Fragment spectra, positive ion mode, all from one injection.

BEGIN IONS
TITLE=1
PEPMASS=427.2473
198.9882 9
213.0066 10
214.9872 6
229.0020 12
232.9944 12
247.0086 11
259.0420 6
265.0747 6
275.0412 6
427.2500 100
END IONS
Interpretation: Not annotated. RT = 276 s

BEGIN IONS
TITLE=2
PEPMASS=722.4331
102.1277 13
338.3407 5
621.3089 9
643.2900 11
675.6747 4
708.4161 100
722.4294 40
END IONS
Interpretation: Fragments with one fitting formula: 102.1277 C6H16N+. Formula candidates: C35H64NO14+ (71% of fragment height). RT = 282 s

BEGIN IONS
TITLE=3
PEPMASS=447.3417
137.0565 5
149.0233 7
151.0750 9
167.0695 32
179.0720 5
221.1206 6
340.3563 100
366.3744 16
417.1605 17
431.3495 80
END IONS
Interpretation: Formula candidates: C23H47N2O6+ (69% of fragment height). RT = 323 s

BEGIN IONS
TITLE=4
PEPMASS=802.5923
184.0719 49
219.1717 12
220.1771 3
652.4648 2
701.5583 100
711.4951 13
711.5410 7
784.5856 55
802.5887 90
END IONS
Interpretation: Ion formula probably C44H85NO9P+. RT = 329 s.
Peak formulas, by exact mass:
- m/z 184.0719 C5H15NO4P+
- m/z 784.5856 C44H83NO8P+ loss of H2O
- m/z 802.5887 C44H85NO9P+ precursor

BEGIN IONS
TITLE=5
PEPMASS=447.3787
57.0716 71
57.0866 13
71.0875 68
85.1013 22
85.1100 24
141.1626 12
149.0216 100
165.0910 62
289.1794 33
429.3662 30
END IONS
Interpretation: Precursor loses H2O to 429.3662. Fragments with one fitting formula: 141.1626 C10H21+, 85.1013 C6H13+. RT = 333 s

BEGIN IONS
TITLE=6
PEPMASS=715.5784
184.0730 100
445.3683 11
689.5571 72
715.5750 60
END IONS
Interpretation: Formula candidates: C40H80N2O6P+ (96% of fragment height). RT = 351 s

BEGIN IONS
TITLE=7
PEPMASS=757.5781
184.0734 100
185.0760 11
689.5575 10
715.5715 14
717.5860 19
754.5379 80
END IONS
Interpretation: A weak lead: SM 37:3;O3, C42H81N2O7P, [M+H]+. RT = 352 s.
Peak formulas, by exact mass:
- m/z 184.0734 C5H15NO4P+
- m/z 689.5575 C38H78N2O6P+ loss of C4H4O
- m/z 715.5715 C40H80N2O6P+ loss of C2H2O

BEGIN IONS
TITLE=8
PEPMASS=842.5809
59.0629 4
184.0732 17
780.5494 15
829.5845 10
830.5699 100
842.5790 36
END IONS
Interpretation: Ion formula probably C50H76N5O6+. Another ion of the same compound would help confirm this. Much of the strong signal is not assigned to this ion. RT = 352 s

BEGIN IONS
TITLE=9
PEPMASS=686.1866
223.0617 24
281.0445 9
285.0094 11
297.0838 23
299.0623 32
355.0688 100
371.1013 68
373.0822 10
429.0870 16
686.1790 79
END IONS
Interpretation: Reads as siloxane background ion. RT = 367 s

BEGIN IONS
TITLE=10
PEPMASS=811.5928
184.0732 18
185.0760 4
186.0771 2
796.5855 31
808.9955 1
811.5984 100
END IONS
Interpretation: Ion formula probably C45H84N2O8P+. RT = 397 s

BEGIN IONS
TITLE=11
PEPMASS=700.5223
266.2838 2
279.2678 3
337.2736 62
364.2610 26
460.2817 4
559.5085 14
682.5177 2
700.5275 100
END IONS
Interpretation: A weak lead: PE O-34:3, C39H74NO7P, [M+H]+. RT = 410 s.
Peak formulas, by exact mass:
- m/z 279.2678 C19H35O+
- m/z 337.2736 C21H37O3+
- m/z 460.2817 C23H43NO6P+
- m/z 559.5085 C37H67O3+
- m/z 700.5275 C39H75NO7P+ precursor

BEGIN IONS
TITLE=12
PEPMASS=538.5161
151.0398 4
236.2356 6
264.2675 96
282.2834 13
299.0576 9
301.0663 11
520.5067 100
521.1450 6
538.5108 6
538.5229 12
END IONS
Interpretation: A weak lead: Cer 34:1;O2, C34H67NO3, [M+H]+. RT = 412 s.
Peak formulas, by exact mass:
- m/z 236.2356 C16H30N+
- m/z 264.2675 C18H34N+
- m/z 520.5067 C34H66NO2+ loss of H2O
- m/z 538.5229 C34H68NO3+ precursor

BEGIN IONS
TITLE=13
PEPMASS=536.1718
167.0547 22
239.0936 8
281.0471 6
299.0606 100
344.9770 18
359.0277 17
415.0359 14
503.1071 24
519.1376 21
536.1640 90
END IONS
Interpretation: Reads as siloxane background ion. RT = 418 s

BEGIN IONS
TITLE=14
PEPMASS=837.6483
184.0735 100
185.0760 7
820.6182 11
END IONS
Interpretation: Ion C48H90N2O7P+, likely [M+NH4]+ of C48H86NO7P; structure open. RT = 442 s.
Peak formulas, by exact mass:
- m/z 184.0735 C5H15NO4P+
- m/z 820.6182 C48H87NO7P+ loss of NH3

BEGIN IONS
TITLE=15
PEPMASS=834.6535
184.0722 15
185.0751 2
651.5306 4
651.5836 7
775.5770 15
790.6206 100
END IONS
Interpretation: A weak lead: SM 44:6;O2, C49H89N2O6P, [M+H]+. The selected precursor is its M+1 isotope peak. RT = 460 s

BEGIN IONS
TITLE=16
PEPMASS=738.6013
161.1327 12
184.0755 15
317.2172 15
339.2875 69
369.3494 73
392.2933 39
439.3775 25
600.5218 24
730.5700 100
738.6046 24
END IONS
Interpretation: Ion formula probably C47H80NO5+. RT = 471 s.
Peak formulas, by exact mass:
- m/z 161.1327 C12H17+
- m/z 184.0755 C12H10NO+
- m/z 339.2875 C21H39O3+
- m/z 369.3494 C27H45+
- m/z 392.2933 C27H38NO+
- m/z 439.3775 C27H51O4+
- m/z 600.5218 C43H68O+•
- m/z 738.6046 C47H80NO5+ precursor

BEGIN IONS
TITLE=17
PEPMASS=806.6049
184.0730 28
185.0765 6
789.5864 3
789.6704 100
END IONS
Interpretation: Ion formula probably C47H85NO7P+. Much of the strong signal is not assigned to this ion. RT = 476 s

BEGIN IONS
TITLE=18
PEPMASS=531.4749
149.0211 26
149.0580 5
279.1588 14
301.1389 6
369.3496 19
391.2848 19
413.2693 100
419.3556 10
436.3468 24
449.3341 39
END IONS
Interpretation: Ion formula probably C35H63O3+. This scan alone may not settle the call. Much of the strong signal is not assigned to this ion. RT = 495 s

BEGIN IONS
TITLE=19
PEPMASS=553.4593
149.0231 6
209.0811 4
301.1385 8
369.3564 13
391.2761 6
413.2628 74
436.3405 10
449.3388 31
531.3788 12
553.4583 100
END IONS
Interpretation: Ion formula probably C35H62NaO3+. Another ion of the same compound would help confirm this. Much of the strong signal is not assigned to this ion. RT = 495 s

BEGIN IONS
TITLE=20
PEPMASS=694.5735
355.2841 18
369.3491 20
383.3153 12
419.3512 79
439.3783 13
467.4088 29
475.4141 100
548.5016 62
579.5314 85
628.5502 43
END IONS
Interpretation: Formula candidates: C40H76N3O6+ (98% of fragment height). RT = 502 s

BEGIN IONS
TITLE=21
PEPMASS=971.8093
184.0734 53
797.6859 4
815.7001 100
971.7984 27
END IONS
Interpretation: Ion formula probably C56H112N2O8P+. RT = 516 s.
Peak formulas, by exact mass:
- m/z 184.0734 C5H15NO4P+
- m/z 815.7001 C47H96N2O6P+

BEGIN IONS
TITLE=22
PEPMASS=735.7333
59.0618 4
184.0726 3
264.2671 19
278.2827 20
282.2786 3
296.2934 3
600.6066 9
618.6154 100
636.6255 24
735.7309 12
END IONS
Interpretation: A weak lead: Cer 47:2;O2, C47H91NO3, [M+NH4]+. RT = 518 s.
Peak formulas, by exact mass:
- m/z 264.2671 C18H34N+
- m/z 278.2827 C19H36N+
- m/z 618.6154 C41H80NO2+
- m/z 636.6255 C41H82NO3+ loss of C6H13N
- m/z 735.7309 C47H95N2O3+ precursor

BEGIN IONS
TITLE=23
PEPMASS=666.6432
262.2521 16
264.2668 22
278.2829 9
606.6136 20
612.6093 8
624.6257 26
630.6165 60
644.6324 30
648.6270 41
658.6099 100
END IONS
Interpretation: Ion formula probably C42H84NO4+. This scan alone may not settle the call. RT = 521 s.
Peak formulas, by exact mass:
- m/z 262.2521 C18H32N+
- m/z 264.2668 C18H34N+
- m/z 278.2829 C19H36N+
- m/z 606.6136 C40H80NO2+ loss of C2H4O2
- m/z 612.6093 C42H78NO+ loss of 3 H2O
- m/z 624.6257 C40H82NO3+ loss of C2H2O
- m/z 630.6165 C42H80NO2+ loss of 2 H2O
- m/z 648.6270 C42H82NO3+ loss of H2O

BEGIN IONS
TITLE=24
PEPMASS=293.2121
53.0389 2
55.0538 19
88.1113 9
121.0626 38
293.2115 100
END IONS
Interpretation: Ion formula probably C18H29O3+. Possibly formed in the source. RT = 525 s

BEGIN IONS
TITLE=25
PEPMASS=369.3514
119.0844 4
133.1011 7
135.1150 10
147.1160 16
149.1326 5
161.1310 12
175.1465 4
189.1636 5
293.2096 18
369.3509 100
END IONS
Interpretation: Ion formula probably C27H45+. Possibly formed in the source. RT = 530 s

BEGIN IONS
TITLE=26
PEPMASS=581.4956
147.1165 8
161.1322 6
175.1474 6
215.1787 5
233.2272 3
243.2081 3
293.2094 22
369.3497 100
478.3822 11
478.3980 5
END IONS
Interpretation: Fragments with one fitting formula: 161.1322 C12H17+, 147.1165 C11H15+. RT = 530 s

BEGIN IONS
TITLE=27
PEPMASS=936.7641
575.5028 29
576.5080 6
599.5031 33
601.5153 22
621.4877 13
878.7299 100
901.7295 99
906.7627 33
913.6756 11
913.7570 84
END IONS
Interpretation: Ion formula probably C59H102NO7+. RT = 542 s.
Peak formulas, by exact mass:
- m/z 575.5028 C37H67O4+
- m/z 599.5031 C39H67O4+
- m/z 601.5153 C39H69O4+
- m/z 621.4877 C41H65O4+
- m/z 878.7299 C57H98O6+•
- m/z 901.7295 C59H97O6+ loss of H2O + NH3

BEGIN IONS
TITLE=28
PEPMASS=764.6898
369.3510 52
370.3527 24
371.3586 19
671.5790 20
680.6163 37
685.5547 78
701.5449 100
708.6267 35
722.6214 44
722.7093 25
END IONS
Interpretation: Ion formula probably C51H90NO3+. Much of the strong signal is not assigned to this ion. RT = 550 s

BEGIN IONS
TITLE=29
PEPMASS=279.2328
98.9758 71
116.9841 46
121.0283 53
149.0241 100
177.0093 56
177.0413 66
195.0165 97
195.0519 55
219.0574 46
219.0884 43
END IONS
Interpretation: No confident match or formula. RT = 553 s

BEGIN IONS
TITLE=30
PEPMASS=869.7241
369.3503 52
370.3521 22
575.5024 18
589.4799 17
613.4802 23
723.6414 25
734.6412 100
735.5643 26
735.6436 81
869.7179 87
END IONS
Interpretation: Ion formula probably C55H97O7+. Another ion of the same compound would help confirm this. RT = 555 s.
Peak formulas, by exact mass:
- m/z 369.3503 C27H45+
- m/z 575.5024 C37H67O4+
- m/z 589.4799 C37H65O5+
- m/z 613.4802 C39H65O5+
- m/z 723.6414 C52H83O+
- m/z 734.6412 C46H86O6+•
- m/z 735.6436 C53H83O+
- m/z 869.7179 C55H97O7+ precursor

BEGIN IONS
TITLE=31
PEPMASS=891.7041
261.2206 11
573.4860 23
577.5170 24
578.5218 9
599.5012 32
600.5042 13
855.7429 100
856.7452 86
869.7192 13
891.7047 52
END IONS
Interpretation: The ion is C55H96NaO7+. Another ion of the same compound would help confirm this. RT = 555 s

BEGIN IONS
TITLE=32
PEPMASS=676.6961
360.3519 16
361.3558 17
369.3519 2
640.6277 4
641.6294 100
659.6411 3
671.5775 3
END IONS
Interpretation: Reads as inorganic or metal-containing ion. RT = 559 s

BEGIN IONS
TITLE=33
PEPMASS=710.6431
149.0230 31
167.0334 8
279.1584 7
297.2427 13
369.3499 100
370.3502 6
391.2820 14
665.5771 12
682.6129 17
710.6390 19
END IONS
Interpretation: A weak lead: CE 20:2;O, C47H80O3, [M+NH4]+. RT = 581 s.
Peak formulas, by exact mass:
- m/z 149.0230 C8H5O3+
- m/z 297.2427 C18H33O3+
- m/z 369.3499 C27H45+
- m/z 682.6129 C45H80NO3+ loss of C2H4
- m/z 710.6390 C47H84NO3+ precursor

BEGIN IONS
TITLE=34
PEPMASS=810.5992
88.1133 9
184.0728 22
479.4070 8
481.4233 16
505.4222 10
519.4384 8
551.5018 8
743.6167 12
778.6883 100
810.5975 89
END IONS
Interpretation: The ion is C46H85NO8P+. RT = 586 s

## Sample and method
Run type: pooled QC
Dataset: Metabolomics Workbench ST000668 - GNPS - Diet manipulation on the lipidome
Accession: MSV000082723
